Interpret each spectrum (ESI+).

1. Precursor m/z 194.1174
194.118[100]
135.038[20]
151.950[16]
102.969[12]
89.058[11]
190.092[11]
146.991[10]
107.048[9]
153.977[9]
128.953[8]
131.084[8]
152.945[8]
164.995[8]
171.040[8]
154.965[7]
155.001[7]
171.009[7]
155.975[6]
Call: Tentative composition C11H16NO2+. tR 4.7 min.

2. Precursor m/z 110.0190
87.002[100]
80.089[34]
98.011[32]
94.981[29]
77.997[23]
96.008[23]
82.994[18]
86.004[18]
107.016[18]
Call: Probably not a sample metabolite as such: magnesium adduct ion, MgC2H7O2Na+. This scan alone may not settle the call. Estimated probability 0.80. tR 4.7 min.

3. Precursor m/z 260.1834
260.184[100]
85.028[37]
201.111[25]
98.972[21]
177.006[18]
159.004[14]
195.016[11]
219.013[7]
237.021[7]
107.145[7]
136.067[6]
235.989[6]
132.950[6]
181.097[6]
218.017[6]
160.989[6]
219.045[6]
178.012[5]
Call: Tentative composition C13H26NO4+. This scan alone may not settle the call. tR 4.2 min.

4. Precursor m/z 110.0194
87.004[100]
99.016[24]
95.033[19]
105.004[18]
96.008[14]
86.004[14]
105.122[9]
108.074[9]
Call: Probably not a sample metabolite as such: magnesium adduct ion, MgC2H7O2Na+. This scan alone may not settle the call. Estimated probability 0.78. tR 4.4 min.

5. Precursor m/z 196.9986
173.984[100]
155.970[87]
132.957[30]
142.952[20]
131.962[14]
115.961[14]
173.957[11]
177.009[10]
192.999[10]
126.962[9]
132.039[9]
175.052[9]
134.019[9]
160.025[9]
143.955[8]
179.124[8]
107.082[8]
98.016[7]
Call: Reads as inorganic or metal-containing ion. This scan alone may not settle the call. Estimated probability 0.67. tR 4.6 min.

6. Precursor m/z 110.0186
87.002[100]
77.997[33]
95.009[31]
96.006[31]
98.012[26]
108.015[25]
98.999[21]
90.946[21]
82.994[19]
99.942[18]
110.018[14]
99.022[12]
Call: Probably not a sample metabolite as such: magnesium adduct ion, MgC2H7O2Na+. This scan alone may not settle the call. Estimated probability 0.80. tR 4.6 min.

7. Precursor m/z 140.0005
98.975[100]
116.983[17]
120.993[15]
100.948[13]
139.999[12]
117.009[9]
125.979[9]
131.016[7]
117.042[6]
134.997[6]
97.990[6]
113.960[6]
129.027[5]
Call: Reads as inorganic or metal-containing ion. Estimated probability 0.80. tR 4.4 min.

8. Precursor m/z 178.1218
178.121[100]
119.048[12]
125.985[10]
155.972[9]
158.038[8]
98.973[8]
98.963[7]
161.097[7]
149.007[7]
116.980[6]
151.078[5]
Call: Tentative composition C11H16NO+. tR 4.7 min.

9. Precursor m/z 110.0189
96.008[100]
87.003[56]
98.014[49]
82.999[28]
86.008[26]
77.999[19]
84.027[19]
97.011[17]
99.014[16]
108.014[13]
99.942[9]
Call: Probably not a sample metabolite as such: magnesium adduct ion, MgC2H7O2Na+. Estimated probability 0.81. tR 4.6 min.

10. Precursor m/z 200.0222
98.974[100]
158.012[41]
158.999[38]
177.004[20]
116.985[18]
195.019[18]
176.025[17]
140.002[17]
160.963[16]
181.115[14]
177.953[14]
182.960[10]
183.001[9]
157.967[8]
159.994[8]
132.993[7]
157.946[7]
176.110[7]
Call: Probably not a sample metabolite as such: calcium adduct ion, CaC6H10NO4+. Estimated probability 0.97. tR 4.4 min.

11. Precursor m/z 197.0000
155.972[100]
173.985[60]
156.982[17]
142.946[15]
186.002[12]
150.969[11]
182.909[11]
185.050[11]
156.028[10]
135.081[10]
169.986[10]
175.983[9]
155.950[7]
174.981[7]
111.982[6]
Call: Reads as inorganic or metal-containing ion. Estimated probability 0.80. tR 4.5 min.

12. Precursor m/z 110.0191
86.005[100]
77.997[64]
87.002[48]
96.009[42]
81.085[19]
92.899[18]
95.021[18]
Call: Probably not a sample metabolite as such: magnesium adduct ion, MgC2H7O2Na+. This scan alone may not settle the call. Estimated probability 0.80. tR 4.6 min.

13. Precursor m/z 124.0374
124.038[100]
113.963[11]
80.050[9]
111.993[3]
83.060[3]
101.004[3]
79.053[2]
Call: Not annotated. tR 4.5 min.

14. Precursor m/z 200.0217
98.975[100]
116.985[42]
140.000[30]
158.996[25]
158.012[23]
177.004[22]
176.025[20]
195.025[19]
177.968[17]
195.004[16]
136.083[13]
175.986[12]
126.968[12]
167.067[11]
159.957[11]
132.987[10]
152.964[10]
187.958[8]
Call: Probably not a sample metabolite as such: calcium adduct ion, CaC6H10NO4+. This scan alone may not settle the call. Estimated probability 0.95. tR 4.4 min.

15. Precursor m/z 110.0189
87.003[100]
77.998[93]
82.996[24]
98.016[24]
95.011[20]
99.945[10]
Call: Probably not a sample metabolite as such: magnesium adduct ion, MgC2H7O2Na+. This scan alone may not settle the call. Estimated probability 0.80. tR 4.6 min.

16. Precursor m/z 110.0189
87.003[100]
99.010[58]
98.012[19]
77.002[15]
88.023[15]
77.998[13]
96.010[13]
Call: Probably not a sample metabolite as such: magnesium adduct ion, MgC2H7O2Na+. Estimated probability 0.81. tR 4.6 min.

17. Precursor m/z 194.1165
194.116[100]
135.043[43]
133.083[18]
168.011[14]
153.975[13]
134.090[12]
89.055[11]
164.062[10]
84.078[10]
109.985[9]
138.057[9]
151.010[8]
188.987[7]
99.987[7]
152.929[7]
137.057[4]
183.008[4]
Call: Tentative composition C11H16NO2+. This scan alone may not settle the call. tR 4.7 min.

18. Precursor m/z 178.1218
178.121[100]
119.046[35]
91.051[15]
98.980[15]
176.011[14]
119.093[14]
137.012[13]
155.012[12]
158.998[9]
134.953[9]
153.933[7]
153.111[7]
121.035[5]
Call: Tentative composition C11H16NO+. This scan alone may not settle the call. Some main peaks are unassigned, so the spectrum may be mixed. tR 4.5 min.

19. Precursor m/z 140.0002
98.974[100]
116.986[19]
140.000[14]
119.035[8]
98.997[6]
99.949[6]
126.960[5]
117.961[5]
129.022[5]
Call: Reads as inorganic or metal-containing ion. Estimated probability 0.80. tR 4.4 min.

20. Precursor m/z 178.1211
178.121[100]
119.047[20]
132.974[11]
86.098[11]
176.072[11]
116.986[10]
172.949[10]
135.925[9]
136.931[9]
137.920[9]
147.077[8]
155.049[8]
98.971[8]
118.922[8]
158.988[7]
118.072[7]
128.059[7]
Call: Tentative composition C11H16NO+. This scan alone may not settle the call. tR 4.5 min.

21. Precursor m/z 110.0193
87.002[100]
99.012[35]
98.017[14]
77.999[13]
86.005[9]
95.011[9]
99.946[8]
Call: Probably not a sample metabolite as such: magnesium adduct ion, MgC2H7O2Na+. Estimated probability 0.81. tR 4.3 min.

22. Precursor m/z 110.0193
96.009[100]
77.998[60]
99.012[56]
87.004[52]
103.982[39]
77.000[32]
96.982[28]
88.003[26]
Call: Probably not a sample metabolite as such: magnesium adduct ion, MgC2H7O2Na+. This scan alone may not settle the call. Estimated probability 0.80. tR 4.2 min.

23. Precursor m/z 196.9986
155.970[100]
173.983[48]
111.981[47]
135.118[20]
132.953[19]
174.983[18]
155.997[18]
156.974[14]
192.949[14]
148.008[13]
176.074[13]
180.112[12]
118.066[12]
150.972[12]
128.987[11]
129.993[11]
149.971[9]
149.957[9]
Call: Reads as inorganic or metal-containing ion. This scan alone may not settle the call. Estimated probability 0.65. tR 4.4 min.

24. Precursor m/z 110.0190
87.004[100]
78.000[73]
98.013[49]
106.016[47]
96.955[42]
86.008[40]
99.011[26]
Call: Probably not a sample metabolite as such: magnesium adduct ion, MgC2H7O2Na+. This scan alone may not settle the call. Estimated probability 0.80. tR 4.6 min.

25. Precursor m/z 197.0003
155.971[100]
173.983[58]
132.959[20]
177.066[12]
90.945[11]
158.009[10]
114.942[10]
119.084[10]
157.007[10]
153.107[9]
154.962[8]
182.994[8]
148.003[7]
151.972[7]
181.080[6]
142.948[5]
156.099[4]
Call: Reads as inorganic or metal-containing ion. Estimated probability 0.80. tR 4.6 min.

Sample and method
Species: Mus musculus
Acquired on: Bruker impact HD (Q-TOF)
Study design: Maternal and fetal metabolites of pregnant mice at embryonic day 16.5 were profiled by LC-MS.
Sample metadata: time: embryonic day 16.5
Data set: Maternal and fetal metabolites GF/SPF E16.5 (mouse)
